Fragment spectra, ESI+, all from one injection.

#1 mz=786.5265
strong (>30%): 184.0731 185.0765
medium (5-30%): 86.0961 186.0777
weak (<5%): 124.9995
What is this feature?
Best ion formula, uncertain: C42H77NO10P+. Estimated probability 0.79. Retention 1483 s.
Assigned peaks: 86.0961 C5H12N+; 184.0731 C5H15NO4P+

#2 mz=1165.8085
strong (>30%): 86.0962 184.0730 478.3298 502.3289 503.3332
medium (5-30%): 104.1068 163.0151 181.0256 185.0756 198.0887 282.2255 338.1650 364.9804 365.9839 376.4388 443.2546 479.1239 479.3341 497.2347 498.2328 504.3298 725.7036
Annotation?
Fragments with one fitting formula: 104.1068 C5H14NO+, 86.0962 C5H12N+. Often a marker: 104.1068 (choline); isomers are possible. No formula scored well. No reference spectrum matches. Retention 1485 s.

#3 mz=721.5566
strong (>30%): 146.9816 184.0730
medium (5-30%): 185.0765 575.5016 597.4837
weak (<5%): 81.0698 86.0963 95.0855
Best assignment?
Tentatively the lipid PE 34:0 (C39H78NO8P, [M+H]+). The selected precursor is its M+1 isotope peak. Estimated probability 0.57. Retention 1489 s.

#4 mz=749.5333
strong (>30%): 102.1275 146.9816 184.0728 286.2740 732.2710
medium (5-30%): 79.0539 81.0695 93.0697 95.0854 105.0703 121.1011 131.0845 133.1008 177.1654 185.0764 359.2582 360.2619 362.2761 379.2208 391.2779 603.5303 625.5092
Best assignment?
Fragments with one fitting formula: 133.1008 C10H13+, 131.0845 C10H11+, 121.1011 C9H13+, 102.1275 C6H16N+, 95.0854 C7H11+, 93.0697 C7H9+, 81.0695 C6H9+, 79.0539 C6H7+. No formula scored well. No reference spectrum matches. Retention 1490 s.

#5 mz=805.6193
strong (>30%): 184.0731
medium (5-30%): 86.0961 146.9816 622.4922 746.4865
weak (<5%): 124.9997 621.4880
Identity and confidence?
Best ion formula, uncertain: C45H87N2NaO6P+. The call may need more than this one scan. Estimated probability 0.61. Retention 1492 s.
Assigned peaks: 86.0961 C5H12N+; 146.9816 C2H5NaO4P+

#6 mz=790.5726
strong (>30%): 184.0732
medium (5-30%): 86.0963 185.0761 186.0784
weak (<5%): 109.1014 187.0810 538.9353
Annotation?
Best ion formula, uncertain: C44H82NNaO7P+. Class: Glycerophospholipids. This scan alone may not settle the call. Estimated probability 0.69. Retention 1513 s.
Assigned peaks: 86.0963 C5H12N+

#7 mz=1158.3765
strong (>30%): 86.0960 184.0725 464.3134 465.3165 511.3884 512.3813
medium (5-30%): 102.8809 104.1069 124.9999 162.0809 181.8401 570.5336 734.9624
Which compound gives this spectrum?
Fragments with one fitting formula: 104.1069 C5H14NO+, 86.0960 C5H12N+. No formula scored well. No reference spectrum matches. Retention 1517 s.

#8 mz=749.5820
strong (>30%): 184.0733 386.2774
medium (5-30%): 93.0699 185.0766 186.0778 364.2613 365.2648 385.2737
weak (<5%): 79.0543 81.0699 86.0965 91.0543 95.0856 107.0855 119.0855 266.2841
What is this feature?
Fragments with one fitting formula: 93.0699 C7H9+. Tentative formulas, best first: C40H82N2O8P+ (score 0.10, explains 97%). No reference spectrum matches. Retention 1522 s.

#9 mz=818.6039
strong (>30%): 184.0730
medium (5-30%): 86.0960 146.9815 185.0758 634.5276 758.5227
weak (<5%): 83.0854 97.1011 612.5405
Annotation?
Ion C48H85NO7P+, likely [M+H]+ of C48H84NO7P; structure open. Class: Glycerophospholipids. Estimated probability 0.84. Retention 1534 s.
Assigned peaks: 83.0854 C6H11+; 86.0960 C5H12N+; 97.1011 C7H13+; 184.0730 C5H15NO4P+; 758.5227 C45H75O7P+•

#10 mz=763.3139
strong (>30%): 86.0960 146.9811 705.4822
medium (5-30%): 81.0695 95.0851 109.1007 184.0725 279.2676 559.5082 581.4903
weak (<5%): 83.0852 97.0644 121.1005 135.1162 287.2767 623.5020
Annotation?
Fragments with one fitting formula: 109.1007 C8H13+, 95.0851 C7H11+, 86.0960 C5H12N+, 81.0695 C6H9+. No formula scored well. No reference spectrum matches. Retention 1545 s.

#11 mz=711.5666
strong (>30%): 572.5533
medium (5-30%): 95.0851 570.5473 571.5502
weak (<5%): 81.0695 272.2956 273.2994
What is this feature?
Precursor loses C2H8NO4P to 570.5473. Fragments with one fitting formula: 95.0851 C7H11+. No formula scored well. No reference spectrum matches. Retention 1550 s.

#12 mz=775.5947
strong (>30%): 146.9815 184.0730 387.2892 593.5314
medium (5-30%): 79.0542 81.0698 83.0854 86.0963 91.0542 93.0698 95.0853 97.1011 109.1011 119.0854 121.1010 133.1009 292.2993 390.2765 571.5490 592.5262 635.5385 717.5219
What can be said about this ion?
[M+NH4]+ of C42H80NO8P; a weak lead is CCCCCCCCC=CCCCCCCCC(=O)OCC(COP(=O)(O)OCCNC)OC(=O)CCCCCCCC=CCCCCCCCC or something close to it. This scan alone may not settle the call. Estimated probability 0.63. Retention 1568 s.
Assigned peaks: 79.0542 C6H7+; 81.0698 C6H9+; 83.0854 C6H11+; 86.0963 C5H12N+; 91.0542 C7H7+; 93.0698 C7H9+; 95.0853 C7H11+; 97.1011 C7H13+; 109.1011 C8H13+; 119.0854 C9H11+; 121.1010 C9H13+; 133.1009 C10H13+; 184.0730 C5H15NO4P+; 292.2993 C20H38N+; 387.2892 C25H39O3+; 592.5262 C37H70NO4+

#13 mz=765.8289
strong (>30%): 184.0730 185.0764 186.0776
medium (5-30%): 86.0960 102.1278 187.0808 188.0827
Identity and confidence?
Fragments with one fitting formula: 102.1278 C6H16N+, 86.0960 C5H12N+. No formula scored well. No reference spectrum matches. Retention 1576 s.

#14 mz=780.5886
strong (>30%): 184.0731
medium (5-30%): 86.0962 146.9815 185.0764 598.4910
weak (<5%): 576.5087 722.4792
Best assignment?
Best ion formula, uncertain: C45H83NO7P+. Estimated probability 0.69. Retention 1576 s.
Assigned peaks: 86.0962 C5H12N+; 184.0731 C5H15NO4P+

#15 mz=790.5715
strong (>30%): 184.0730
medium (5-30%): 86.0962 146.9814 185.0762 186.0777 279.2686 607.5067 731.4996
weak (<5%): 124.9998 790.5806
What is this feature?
Best ion formula, uncertain: C44H82NNaO7P+. Class: Glycerophospholipids. This scan alone may not settle the call. Estimated probability 0.73. Retention 1577 s.
Assigned peaks: 86.0962 C5H12N+; 146.9814 C2H5NaO4P+

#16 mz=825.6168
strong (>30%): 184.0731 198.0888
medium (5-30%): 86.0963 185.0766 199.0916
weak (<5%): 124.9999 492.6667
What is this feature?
Best ion formula, uncertain: C47H87NO8P+. Retention 1585 s.

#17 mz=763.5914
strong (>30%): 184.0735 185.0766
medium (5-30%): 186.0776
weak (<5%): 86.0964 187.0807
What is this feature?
Best ion formula, uncertain: C41H84N2O8P+. Estimated probability 0.68. Retention 1585 s.
Assigned peaks: 86.0964 C5H12N+; 184.0735 C5H15NO4P+; 186.0776 C11H10N2O+•

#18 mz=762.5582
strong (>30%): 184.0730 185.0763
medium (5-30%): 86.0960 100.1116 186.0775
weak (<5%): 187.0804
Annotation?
Fragments with one fitting formula: 100.1116 C6H14N+, 86.0960 C5H12N+. No formula scored well. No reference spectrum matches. Retention 1604 s.

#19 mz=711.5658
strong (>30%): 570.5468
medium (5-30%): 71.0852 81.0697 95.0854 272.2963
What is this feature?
Precursor loses C2H8NO4P to 570.5468. Fragments with one fitting formula: 95.0854 C7H11+, 81.0697 C6H9+, 71.0852 C5H11+. No formula scored well. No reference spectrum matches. Retention 1605 s.

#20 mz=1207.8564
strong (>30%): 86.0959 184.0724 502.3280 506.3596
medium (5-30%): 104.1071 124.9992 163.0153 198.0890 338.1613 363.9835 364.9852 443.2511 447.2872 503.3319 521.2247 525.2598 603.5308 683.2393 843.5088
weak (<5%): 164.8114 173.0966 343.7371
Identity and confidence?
Fragments with one fitting formula: 104.1071 C5H14NO+, 86.0959 C5H12N+. No formula scored well. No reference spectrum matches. Retention 1607 s.

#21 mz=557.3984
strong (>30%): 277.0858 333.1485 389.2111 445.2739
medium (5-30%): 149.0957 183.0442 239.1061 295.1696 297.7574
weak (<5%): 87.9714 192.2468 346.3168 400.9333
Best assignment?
Tentative formulas, best first: C38H53O3+ (score 0.76, explains 72%). Top candidate: [M+H]+ of C38H52O3. If C38H53O3+: assigned ions: 445.2739 C30H37O3+, 389.2111 C26H29O3+, 333.1485 C22H21O3+, 277.0858 C18H13O3+, 239.1061 C16H15O2+, 183.0442 C12H7O2+, 149.0957 C10H13O+. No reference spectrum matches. Retention 1615 s.

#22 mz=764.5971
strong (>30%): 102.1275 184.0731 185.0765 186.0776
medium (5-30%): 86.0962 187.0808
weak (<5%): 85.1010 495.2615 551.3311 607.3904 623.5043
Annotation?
Fragments with one fitting formula: 102.1275 C6H16N+, 86.0962 C5H12N+. No formula scored well. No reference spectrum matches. Retention 1620 s.

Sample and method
Sample origin: Homo sapiens
Acquired on: Orbitrap Eclipse
Preparation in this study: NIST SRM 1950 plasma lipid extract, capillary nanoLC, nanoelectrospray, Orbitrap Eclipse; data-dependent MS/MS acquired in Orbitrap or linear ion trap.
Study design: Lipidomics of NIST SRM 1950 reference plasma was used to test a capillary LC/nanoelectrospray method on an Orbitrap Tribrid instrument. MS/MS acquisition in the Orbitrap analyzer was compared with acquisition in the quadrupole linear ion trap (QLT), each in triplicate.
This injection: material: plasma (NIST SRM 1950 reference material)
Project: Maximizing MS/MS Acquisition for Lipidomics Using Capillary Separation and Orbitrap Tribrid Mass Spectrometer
Tags: lipidomics, nanoLC, tribrid instrument
